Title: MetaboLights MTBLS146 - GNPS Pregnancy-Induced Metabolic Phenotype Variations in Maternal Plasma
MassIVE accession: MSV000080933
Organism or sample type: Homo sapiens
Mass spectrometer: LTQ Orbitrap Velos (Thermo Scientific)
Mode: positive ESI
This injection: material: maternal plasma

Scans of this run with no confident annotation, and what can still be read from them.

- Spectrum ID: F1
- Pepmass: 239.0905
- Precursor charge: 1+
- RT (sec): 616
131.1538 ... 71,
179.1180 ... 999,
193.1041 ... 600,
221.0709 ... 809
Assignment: Ion formula probably C12H15O5+. A better scan would help confirm this. Much of the strong signal is not assigned to this ion.

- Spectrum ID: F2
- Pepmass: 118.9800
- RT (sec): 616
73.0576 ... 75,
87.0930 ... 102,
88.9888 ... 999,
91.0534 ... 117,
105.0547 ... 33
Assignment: Reads as inorganic or metal-containing ion. A better scan would help confirm this. Confidence 0.78.

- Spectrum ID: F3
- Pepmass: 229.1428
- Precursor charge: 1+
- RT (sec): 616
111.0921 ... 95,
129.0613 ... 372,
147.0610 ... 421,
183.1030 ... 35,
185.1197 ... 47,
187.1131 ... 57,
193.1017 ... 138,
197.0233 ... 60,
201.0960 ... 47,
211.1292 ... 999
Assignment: Ion formula probably C12H21O4+. A better scan would help confirm this.
